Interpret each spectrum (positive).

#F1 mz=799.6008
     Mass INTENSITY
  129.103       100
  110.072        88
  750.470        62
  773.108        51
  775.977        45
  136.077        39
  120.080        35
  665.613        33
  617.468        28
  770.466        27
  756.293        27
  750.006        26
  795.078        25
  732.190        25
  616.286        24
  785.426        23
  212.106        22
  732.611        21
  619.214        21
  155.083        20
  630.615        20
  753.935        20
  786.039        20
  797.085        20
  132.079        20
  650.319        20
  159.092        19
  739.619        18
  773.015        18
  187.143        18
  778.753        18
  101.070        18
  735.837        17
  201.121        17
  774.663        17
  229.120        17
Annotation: By mass alone: 159.092 C10H11N2+, 129.103 C6H13N2O+, 120.080 C8H10N+, 101.070 C4H9N2O+. No confident formula. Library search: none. The spectrum may be mixed. Retention 650 s. Energy setting: 15.

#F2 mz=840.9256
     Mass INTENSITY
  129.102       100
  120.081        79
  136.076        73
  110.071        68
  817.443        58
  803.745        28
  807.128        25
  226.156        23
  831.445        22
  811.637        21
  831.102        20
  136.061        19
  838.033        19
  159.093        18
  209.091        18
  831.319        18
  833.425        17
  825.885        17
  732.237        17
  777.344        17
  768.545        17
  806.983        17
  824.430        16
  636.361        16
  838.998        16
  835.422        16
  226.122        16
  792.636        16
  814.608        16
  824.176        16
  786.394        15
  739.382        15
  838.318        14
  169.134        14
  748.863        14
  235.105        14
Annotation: By mass alone: 136.076 C8H10NO+, 120.081 C8H10N+, 110.071 C5H8N3+. No confident formula. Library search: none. The spectrum may be mixed. Retention 643 s. Energy setting: 15.

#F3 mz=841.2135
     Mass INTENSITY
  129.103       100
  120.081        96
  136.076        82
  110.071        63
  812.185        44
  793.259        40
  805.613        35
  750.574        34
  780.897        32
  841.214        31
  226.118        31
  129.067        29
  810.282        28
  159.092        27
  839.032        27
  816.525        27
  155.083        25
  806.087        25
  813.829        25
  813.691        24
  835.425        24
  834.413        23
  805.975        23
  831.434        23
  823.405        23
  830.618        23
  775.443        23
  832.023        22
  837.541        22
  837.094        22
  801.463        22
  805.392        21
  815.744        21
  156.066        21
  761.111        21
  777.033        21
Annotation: By mass alone: 159.092 C10H11N2+, 156.066 C7H10NO3+, 136.076 C8H10NO+, 129.103 C6H13N2O+, 120.081 C8H10N+, 110.071 C5H8N3+. No confident formula. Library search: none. The spectrum may be mixed. Retention 625 s. Energy setting: 15.

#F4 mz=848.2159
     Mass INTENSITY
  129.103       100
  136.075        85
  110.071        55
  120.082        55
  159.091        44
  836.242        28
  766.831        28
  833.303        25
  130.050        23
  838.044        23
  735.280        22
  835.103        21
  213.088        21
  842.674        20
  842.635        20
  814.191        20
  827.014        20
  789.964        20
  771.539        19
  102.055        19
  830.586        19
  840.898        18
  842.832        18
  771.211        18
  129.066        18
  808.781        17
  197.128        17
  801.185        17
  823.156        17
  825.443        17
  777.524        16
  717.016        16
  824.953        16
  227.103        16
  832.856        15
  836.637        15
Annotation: By mass alone: 159.091 C10H11N2+, 130.050 C5H8NO3+, 129.103 C6H13N2O+, 129.066 C5H9N2O2+, 120.082 C8H10N+, 102.055 C4H8NO2+. No confident formula. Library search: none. The spectrum may be mixed. Retention 646 s. Energy setting: 15.

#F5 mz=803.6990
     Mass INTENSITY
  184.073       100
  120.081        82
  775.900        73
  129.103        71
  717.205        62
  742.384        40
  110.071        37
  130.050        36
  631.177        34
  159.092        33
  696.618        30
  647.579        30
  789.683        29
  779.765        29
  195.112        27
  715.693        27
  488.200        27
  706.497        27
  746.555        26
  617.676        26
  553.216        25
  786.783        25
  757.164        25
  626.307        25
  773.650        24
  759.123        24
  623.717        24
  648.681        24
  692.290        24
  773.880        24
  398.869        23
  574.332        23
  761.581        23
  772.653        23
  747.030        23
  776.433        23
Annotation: By mass alone: 130.050 C5H8NO3+, 129.103 C6H13N2O+, 120.081 C8H10N+, 110.071 C5H8N3+. No confident formula. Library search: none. The spectrum may be mixed. Retention 651 s. Energy setting: 15.

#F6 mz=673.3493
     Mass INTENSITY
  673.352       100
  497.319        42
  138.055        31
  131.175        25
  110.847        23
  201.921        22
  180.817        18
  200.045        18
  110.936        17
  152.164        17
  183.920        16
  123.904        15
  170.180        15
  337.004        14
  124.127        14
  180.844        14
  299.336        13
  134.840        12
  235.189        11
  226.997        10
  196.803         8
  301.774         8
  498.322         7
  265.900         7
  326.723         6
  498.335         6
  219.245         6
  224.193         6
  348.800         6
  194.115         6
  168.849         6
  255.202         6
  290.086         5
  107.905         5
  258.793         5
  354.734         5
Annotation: Precursor loses C6H8O6 to 497.319. No confident formula. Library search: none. The spectrum may be mixed. Retention 649 s. Energy setting: 15.

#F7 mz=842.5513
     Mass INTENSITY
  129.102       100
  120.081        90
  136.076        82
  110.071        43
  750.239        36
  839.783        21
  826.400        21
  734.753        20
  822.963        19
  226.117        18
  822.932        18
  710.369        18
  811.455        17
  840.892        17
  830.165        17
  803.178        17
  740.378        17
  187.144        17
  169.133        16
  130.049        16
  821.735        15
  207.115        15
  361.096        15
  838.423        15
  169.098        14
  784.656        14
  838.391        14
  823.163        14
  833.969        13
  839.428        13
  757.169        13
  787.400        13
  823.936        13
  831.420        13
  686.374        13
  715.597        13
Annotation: By mass alone: 130.049 C5H8NO3+, 120.081 C8H10N+. No confident formula. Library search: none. The spectrum may be mixed. Retention 646 s. Energy setting: 15.

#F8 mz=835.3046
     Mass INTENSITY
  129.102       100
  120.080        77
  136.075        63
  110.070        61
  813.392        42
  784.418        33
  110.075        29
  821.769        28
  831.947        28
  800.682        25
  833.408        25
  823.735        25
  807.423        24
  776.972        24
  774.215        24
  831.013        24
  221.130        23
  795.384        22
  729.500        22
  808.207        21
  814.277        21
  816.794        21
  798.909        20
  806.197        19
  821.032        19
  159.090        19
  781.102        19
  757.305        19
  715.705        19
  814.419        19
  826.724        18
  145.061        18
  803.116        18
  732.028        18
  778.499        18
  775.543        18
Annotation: By mass alone: 145.061 C5H9N2O3+, 129.102 C6H13N2O+, 120.080 C8H10N+. No confident formula. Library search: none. The spectrum may be mixed. Retention 644 s. Energy setting: 15.

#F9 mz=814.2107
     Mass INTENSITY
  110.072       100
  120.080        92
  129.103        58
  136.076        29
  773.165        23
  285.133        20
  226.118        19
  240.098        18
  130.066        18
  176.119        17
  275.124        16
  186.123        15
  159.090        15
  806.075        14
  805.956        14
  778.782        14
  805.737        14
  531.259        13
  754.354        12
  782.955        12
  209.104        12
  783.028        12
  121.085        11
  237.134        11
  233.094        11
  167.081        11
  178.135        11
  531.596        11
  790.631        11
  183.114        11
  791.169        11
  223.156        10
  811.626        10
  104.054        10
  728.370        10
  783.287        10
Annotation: By mass alone: 136.076 C8H10NO+, 130.066 C9H8N+, 129.103 C6H13N2O+, 120.080 C8H10N+. No confident formula. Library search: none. The spectrum may be mixed. Retention 624 s. Energy setting: 15.

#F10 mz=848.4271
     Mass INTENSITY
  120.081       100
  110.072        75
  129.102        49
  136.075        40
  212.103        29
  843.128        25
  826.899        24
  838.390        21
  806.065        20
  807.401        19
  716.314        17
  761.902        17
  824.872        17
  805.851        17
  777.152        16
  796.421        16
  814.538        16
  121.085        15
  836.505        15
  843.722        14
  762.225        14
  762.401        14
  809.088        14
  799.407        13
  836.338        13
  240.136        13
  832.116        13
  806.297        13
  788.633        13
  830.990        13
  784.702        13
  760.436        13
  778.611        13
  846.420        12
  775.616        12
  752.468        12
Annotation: By mass alone: 120.081 C8H10N+. No confident formula. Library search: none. The spectrum may be mixed. Retention 625 s. Energy setting: 15.

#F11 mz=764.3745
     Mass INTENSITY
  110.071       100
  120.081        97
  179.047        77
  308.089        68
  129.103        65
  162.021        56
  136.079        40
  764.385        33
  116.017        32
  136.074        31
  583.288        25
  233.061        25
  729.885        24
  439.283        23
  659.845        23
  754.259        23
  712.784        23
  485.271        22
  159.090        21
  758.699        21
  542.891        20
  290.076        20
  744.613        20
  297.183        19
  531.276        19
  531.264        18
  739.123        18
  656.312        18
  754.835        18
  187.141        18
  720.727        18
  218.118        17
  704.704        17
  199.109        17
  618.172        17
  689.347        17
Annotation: By mass alone: 129.103 C6H13N2O+, 120.081 C8H10N+. No confident formula. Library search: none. The spectrum may be mixed. Retention 647 s. Energy setting: 15.

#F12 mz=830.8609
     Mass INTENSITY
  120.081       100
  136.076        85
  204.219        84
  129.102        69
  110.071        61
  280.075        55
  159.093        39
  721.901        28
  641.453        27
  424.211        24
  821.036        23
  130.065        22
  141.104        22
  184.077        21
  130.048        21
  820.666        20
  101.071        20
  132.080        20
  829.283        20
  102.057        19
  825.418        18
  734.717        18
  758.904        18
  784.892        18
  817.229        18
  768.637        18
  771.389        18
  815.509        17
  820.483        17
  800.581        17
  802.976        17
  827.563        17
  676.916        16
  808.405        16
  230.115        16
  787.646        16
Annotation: By mass alone: 136.076 C8H10NO+, 130.065 C9H8N+, 120.081 C8H10N+, 110.071 C5H8N3+, 101.071 C4H9N2O+. No confident formula. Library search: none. The spectrum may be mixed. Retention 647 s. Energy setting: 15.

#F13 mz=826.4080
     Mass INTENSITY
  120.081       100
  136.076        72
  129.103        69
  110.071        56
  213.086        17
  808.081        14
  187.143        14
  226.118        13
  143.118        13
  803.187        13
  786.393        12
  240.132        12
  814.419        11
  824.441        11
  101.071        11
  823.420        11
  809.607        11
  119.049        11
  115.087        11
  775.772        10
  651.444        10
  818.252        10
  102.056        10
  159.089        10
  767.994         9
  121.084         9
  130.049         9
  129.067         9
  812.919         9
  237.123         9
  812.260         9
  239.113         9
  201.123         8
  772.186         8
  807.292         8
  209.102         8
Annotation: By mass alone: 136.076 C8H10NO+, 130.049 C5H8NO3+, 129.103 C6H13N2O+, 120.081 C8H10N+, 115.087 C5H11N2O+, 102.056 C4H8NO2+, 101.071 C4H9N2O+. No confident formula. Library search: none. The spectrum may be mixed. Retention 624 s. Energy setting: 15.

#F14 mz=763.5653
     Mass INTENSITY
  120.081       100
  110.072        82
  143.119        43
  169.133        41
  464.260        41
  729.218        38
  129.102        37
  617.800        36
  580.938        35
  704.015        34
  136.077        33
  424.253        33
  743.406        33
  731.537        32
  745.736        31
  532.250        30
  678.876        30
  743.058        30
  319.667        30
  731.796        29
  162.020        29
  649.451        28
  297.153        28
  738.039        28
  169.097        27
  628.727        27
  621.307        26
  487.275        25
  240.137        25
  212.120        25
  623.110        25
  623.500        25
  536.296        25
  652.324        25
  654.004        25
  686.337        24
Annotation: By mass alone: 136.077 C8H10NO+, 120.081 C8H10N+. No confident formula. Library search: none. The spectrum may be mixed. Retention 626 s. Energy setting: 15.

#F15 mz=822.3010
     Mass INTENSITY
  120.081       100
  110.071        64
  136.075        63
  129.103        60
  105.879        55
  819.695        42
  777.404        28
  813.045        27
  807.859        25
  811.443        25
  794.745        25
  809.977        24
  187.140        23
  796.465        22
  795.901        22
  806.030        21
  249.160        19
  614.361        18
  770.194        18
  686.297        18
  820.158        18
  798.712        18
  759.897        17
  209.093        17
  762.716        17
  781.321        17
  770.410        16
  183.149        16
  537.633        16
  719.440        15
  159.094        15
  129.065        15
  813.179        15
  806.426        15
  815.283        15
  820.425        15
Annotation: By mass alone: 129.103 C6H13N2O+, 129.065 C5H9N2O2+, 120.081 C8H10N+, 110.071 C5H8N3+. No confident formula. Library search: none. The spectrum may be mixed. Retention 649 s. Energy setting: 15.

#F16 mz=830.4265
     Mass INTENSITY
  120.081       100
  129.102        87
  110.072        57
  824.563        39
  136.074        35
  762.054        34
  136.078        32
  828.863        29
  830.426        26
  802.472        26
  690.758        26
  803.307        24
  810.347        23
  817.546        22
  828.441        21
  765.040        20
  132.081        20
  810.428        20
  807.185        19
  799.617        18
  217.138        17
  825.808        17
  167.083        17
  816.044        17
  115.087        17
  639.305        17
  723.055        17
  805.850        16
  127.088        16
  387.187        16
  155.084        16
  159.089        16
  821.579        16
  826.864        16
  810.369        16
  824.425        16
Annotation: By mass alone: 132.081 C9H10N+, 120.081 C8H10N+, 115.087 C5H11N2O+. No confident formula. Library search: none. The spectrum may be mixed. Retention 638 s. Energy setting: 15.

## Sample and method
Mass spectrometer: Waters SYNAPT G2-S
